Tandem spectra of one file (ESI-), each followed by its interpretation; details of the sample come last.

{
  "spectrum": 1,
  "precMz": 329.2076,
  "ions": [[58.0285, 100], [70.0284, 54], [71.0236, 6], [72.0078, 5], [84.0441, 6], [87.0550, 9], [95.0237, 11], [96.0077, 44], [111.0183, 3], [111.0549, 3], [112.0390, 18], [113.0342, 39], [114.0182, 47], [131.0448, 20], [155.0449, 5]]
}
Likely formula C16H30N2O5 ([M-H]-, ion C16H29N2O5-).

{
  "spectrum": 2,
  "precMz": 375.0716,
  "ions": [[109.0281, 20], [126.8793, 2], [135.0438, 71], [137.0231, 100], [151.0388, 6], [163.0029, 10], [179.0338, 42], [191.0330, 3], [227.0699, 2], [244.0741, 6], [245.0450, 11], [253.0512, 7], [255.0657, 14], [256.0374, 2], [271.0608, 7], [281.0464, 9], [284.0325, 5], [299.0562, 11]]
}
[M-H]- of C18H16O9; best candidate, uncertain: COCc1c(O)c(C(=O)O)c(C)c2c1OC(=O)c1c(C)cc(O)c(O)c1O2.

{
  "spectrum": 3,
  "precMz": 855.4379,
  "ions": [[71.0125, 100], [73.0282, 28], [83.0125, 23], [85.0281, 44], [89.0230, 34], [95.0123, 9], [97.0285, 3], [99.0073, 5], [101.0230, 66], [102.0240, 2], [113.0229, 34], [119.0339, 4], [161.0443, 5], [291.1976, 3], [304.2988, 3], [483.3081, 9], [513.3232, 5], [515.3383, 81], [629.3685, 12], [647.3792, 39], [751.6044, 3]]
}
Ion formula C43H67O17-; adduct and structure open.

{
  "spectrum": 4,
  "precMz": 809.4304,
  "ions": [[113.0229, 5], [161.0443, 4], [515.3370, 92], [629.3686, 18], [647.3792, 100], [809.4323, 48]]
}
Likely formula C42H66O15 ([M-H]-, ion C42H65O15-).
Fragment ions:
- m/z 515.3370 C31H47O6-
- m/z 629.3686 C36H53O9- loss of C6H12O6
- m/z 647.3792 C36H55O10- loss of C6H10O5
- m/z 809.4323 C42H65O15- (precursor)
Chance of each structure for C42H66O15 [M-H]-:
- Esculentoside C, COC(=O)C1(C)CCC2(C(=O)O)CCC3(C)C(=CCC4C5(C)CCC(OC6OCC(OC7OC(CO)C(O)C(O)C7O)C(O)C6O)C(C)(CO)C5CCC43C)C2C1, p=17%
- something else, p=83%

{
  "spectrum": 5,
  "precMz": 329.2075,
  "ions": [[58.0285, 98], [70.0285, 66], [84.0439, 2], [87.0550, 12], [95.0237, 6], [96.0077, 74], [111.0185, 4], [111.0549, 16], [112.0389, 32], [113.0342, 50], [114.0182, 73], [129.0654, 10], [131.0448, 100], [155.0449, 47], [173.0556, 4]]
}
Likely formula C16H30N2O5 ([M-H]-, ion C16H29N2O5-).

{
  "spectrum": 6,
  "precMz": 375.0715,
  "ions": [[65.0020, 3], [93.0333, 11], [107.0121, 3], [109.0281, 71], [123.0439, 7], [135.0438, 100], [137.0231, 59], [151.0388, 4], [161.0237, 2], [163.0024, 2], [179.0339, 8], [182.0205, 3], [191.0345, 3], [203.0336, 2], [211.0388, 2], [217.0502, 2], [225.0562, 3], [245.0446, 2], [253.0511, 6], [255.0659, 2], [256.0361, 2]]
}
Likely formula C18H16O9 ([M-H]-, ion C18H15O9-).

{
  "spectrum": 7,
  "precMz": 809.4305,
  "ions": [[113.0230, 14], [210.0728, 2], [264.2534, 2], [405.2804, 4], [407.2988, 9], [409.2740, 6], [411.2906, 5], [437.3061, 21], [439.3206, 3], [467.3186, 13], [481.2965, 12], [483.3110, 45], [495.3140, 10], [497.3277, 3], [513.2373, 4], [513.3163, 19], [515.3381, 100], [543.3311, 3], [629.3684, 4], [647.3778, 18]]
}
Ion formula probably C42H65O15-. This ion alone may not settle the call.
Fragment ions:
- m/z 405.2804 C28H37O2-
- m/z 409.2740 C27H37O3-
- m/z 411.2906 C27H39O3-
- m/z 437.3061 C29H41O3-
- m/z 481.2965 C30H41O5-
- m/z 483.3110 C30H43O5-
- m/z 515.3381 C31H47O6-
- m/z 629.3684 C36H53O9- loss of C6H12O6

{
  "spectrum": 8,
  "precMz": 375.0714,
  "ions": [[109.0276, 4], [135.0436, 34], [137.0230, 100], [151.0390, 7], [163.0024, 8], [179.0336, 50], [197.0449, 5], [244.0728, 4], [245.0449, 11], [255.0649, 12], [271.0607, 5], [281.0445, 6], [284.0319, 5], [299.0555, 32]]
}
[M-H]- of C18H16O9; best candidate, uncertain: COCc1c(O)c(C(=O)O)c(C)c2c1OC(=O)c1c(C)cc(O)c(O)c1O2.

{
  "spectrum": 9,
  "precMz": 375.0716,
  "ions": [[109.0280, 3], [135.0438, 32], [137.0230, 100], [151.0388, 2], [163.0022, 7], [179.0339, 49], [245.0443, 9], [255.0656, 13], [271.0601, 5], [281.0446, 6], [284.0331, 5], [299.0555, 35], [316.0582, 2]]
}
[M-H]- of C18H16O9; best candidate, uncertain: COCc1c(O)c(C(=O)O)c(C)c2c1OC(=O)c1c(C)cc(O)c(O)c1O2.

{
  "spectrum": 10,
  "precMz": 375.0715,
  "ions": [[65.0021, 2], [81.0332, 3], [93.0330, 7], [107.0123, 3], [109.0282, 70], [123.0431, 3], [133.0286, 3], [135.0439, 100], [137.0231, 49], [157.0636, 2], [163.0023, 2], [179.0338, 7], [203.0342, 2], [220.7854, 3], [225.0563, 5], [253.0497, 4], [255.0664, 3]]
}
Ion formula C18H15O9-; adduct and structure open.

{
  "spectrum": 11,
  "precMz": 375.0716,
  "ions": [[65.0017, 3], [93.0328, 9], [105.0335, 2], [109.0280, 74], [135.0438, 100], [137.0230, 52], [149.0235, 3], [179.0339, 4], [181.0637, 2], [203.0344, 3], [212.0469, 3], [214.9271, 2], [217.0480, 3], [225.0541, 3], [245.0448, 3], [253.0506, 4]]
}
Ion formula C18H15O9-; adduct and structure open.

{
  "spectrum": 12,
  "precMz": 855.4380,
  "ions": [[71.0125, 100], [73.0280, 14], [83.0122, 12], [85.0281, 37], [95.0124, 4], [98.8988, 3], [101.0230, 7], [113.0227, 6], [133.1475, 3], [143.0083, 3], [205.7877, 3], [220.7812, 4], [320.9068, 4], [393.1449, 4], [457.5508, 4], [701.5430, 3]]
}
Ion formula C43H67O17-; adduct and structure open.

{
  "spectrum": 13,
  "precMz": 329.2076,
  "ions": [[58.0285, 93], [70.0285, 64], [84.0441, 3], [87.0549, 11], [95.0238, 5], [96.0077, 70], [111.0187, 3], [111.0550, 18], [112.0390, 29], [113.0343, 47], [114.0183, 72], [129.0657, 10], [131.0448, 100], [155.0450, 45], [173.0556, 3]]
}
Likely formula C16H30N2O5 ([M-H]-, ion C16H29N2O5-).

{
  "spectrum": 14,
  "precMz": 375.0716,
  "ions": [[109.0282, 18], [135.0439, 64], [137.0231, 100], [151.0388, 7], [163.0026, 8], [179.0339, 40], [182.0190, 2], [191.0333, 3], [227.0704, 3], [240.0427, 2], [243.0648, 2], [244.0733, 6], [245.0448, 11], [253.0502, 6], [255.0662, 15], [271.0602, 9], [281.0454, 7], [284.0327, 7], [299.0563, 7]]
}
[M-H]- of C18H16O9; best candidate, uncertain: COCc1c(O)c(C(=O)O)c(C)c2c1OC(=O)c1c(C)cc(O)c(O)c1O2.

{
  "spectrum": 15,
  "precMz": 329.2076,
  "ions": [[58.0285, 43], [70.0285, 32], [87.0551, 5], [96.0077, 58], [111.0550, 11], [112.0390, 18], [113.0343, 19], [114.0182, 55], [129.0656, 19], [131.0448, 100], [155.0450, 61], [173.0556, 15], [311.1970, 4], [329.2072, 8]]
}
Likely formula C16H30N2O5 ([M-H]-, ion C16H29N2O5-).
